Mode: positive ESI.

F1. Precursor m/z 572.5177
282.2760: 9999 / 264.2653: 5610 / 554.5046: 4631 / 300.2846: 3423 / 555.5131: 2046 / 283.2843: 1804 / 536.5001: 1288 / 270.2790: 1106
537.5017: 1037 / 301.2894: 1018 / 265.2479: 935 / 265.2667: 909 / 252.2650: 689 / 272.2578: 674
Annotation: Losses from the precursor: H2O to 554.5046, 2 H2O to 536.5001. Formula: undetermined. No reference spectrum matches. tR 9.8 min.

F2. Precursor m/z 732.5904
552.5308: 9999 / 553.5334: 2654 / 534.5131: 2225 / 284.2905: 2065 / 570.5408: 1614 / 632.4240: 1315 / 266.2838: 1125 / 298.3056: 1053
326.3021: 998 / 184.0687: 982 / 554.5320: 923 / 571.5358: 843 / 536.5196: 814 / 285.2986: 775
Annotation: Losses from the precursor: C6H10O5 to 570.5408, C6H12O6 to 552.5308. Tentative composition C41H82NO9+. A better scan would help confirm this. tR 9.6 min.

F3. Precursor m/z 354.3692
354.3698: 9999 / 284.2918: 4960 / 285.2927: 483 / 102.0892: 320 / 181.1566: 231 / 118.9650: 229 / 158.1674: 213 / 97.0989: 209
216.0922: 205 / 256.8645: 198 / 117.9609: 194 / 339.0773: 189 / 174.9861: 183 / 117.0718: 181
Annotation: C23H48NO+; most likely C23H47NO as [M+H]+. No structure assigned. Class: Fatty Acyls. A better scan would help confirm this. tR 9.4 min.
Structure candidates for C23H47NO [M+H]+, most likely first: amylamine-C18:0, CCCCCCCCCCCCCCCCCC(=O)NCCCCC 27%; N-(3-methylbutyl)octadecanamide, CCCCCCCCCCCCCCCCCC(=O)NCCC(C)C 12%; CCCCCNC(=O)CCCCCCCCCCCCCCC(C)C (in silico) 4%; CCCCCCCCCCCCCCCCCC(=O)NCC(C)CC (in silico) 4%; not listed 53%

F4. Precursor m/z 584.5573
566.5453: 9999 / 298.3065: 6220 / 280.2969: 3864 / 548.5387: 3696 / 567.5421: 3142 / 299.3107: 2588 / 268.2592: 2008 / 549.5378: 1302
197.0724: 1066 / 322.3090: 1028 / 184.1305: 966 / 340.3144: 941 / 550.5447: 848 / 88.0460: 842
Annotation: Losses from the precursor: H2O to 566.5453, 2 H2O to 548.5387. Tentative composition C36H74NO4+. tR 10.5 min.

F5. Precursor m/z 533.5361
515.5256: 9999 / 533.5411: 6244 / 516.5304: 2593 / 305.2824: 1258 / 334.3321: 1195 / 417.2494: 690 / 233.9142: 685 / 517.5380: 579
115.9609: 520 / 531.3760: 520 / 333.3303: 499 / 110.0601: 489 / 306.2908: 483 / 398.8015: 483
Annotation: Losses from the precursor: H2O to 515.5256. Ranked ion formulas (unconfirmed): C35H69N2O+, score 0.62. The first would be C35H68N2O as [M+H]+. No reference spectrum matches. tR 9.1 min.

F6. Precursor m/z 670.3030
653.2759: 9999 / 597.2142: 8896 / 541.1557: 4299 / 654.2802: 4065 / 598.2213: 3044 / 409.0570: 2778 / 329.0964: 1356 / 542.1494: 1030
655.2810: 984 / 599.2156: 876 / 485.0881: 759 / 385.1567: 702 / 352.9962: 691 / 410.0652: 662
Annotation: Losses from the precursor: NH3 to 653.2759. Ranked ion formulas (unconfirmed): C32H48NO14+, score 0.50. The first would be C32H44O14 as [M+NH4]+. If C32H48NO14+: fragments: 653.2759 C32H45O14+, 597.2142 C28H37O14+, 542.1494 C23H28NO14+, 541.1557 C24H29O14+, 409.0570 C14H17O14+, 329.0964 C25H13O+. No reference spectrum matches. tR 8.7 min.

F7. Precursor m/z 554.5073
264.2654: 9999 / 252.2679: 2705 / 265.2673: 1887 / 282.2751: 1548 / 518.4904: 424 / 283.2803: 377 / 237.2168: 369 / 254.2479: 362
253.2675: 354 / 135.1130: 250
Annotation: Tentative composition C34H68NO4+. This ion alone may not settle the call. Some main peaks are unassigned, so the spectrum may be mixed. tR 10.2 min.

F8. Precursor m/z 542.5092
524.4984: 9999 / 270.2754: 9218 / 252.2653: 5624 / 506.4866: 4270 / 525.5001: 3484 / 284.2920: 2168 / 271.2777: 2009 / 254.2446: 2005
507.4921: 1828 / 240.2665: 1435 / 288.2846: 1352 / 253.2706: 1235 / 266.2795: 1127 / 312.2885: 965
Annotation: Losses from the precursor: H2O to 524.4984, 2 H2O to 506.4866. Composition C33H68NO4+; not identified further. A better scan would help confirm this. Some main peaks are unassigned, so the spectrum may be mixed. tR 9.7 min.

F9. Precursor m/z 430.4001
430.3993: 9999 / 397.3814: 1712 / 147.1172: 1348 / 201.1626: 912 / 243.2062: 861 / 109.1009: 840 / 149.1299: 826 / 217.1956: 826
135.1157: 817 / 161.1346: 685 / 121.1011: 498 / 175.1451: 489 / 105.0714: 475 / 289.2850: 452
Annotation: Tentative composition C29H52NO+. A better scan would help confirm this. tR 10.5 min.

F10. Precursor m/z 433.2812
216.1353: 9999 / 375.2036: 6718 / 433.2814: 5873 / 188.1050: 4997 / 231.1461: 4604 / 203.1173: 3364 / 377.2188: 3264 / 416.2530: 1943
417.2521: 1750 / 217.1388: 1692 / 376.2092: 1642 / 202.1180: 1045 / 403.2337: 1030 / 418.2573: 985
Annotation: Losses from the precursor: NH3 to 416.2530, C4H8 to 377.2188. Fragment formulas: 417.2521 C27H33N2O2+, 403.2337 C26H31N2O2+, 377.2188 C24H29N2O2+, 375.2036 C24H27N2O2+, 203.1173 C12H15N2O+, 188.1050 C12H14NO+. Composition C28H37N2O2+; not identified further. Class: Quinolines and derivatives. tR 8.6 min.

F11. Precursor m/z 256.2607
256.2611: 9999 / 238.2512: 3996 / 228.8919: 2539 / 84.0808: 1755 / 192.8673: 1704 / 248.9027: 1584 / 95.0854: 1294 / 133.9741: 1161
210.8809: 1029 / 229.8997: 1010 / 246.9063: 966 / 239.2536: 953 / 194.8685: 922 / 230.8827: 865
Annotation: Losses from the precursor: H2O to 238.2512. Tentative composition C16H34NO+. The call may need more than this one scan. tR 8.6 min.

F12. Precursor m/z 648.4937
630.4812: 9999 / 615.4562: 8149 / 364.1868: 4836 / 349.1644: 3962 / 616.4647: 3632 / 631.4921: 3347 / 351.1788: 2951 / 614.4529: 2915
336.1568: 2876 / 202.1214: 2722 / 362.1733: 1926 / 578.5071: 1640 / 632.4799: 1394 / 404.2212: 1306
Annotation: Losses from the precursor: H2O to 630.4812, CH4O to 616.4647. Ranked ion formulas (unconfirmed): C37H66N3O6+, score 0.53. The first would be C37H65N3O6 as [M+H]+. If C37H66N3O6+: peaks explained: 630.4812 C37H64N3O5+, 616.4647 C36H62N3O5+, 364.1868 C18H26N3O5+, 349.1644 C19H25O6+. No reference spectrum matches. tR 9.9 min.

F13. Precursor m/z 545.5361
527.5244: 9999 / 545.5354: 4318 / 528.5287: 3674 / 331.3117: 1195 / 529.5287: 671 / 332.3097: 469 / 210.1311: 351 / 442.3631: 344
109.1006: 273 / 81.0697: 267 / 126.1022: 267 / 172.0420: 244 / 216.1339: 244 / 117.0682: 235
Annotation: Likely inorganic or metal-containing ion. tR 9.0 min.

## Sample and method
Organism: Mus musculus
Acquired on: impact
Extract: methanol-water (1:1)
Material: caecum tissue
Method: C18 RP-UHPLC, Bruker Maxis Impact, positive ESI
Health: healthy
Dataset: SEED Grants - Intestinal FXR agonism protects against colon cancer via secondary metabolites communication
